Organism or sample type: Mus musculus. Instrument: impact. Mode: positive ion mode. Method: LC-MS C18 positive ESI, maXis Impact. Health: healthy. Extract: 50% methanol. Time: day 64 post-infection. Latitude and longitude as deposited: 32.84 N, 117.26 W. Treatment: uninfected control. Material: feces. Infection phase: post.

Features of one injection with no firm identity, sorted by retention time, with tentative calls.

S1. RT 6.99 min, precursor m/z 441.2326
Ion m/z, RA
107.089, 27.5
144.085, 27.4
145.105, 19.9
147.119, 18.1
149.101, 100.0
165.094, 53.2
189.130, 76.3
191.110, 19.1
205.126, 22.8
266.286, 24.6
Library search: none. Formula candidates: C23H37O6S+ (score 0.16, explains 65%).

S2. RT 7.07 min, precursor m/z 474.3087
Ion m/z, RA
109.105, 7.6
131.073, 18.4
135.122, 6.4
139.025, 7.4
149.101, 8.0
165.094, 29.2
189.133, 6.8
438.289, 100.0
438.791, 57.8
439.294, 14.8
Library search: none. Formula: undetermined. Losses from the precursor: 2 H2O to 438.289.

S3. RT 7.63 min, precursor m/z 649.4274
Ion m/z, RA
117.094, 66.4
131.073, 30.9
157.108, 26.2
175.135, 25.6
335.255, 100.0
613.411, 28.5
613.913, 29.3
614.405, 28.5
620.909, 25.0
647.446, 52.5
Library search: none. Formula: undetermined. Losses from the precursor: 2 H2O to 613.411.

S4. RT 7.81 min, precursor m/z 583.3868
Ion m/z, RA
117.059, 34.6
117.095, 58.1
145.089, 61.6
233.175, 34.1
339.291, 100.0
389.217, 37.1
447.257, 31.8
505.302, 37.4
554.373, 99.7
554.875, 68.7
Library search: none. Formula: undetermined.

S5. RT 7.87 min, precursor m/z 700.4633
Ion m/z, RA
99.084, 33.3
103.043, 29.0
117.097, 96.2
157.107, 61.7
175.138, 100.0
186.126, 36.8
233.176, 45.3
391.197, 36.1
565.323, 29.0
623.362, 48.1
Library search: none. Formula: undetermined.

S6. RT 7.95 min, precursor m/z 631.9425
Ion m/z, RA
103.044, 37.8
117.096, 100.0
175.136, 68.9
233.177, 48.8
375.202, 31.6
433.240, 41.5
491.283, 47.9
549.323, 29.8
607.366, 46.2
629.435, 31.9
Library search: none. Formula: undetermined.

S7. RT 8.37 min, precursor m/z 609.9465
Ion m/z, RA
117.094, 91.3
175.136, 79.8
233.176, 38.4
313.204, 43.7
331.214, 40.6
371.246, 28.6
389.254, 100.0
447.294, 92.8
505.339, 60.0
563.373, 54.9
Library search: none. Formula: undetermined.

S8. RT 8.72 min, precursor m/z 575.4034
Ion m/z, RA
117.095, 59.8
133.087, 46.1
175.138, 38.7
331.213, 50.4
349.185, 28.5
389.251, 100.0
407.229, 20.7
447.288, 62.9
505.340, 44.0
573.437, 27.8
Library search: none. Formula: undetermined.

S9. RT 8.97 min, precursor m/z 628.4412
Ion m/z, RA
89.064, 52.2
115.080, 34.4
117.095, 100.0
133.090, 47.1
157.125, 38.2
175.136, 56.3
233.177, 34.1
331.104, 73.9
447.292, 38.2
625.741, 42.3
Reads as siloxane background ion. This scan alone may not settle the call.

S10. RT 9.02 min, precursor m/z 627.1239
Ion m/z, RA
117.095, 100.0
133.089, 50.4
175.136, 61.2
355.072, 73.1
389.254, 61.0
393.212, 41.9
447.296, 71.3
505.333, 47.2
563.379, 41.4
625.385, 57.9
Reads as siloxane background ion. This scan alone may not settle the call.

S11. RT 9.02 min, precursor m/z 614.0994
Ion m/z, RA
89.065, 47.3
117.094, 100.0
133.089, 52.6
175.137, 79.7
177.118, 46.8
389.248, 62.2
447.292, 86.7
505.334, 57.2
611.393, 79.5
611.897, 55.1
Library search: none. Formula: undetermined.

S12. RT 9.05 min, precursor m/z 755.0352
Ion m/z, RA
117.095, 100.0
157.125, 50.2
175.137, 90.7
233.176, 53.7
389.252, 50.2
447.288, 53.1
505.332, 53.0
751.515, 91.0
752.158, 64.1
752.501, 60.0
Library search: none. Formula: undetermined.

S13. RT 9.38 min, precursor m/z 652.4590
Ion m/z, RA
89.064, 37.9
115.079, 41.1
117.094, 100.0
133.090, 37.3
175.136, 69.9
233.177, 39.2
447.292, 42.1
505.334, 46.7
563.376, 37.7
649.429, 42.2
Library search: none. Formula: undetermined.

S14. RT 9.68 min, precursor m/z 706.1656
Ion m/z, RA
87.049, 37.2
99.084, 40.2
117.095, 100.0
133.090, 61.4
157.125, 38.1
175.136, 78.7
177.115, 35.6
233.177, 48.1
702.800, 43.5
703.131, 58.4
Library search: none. Formula candidates: C33H38BrFNO10+ (score 1.00, explains 53%).

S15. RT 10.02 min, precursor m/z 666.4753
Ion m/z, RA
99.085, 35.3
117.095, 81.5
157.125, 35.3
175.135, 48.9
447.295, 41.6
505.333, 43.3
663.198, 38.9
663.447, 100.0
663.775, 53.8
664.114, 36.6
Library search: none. Formula: undetermined.
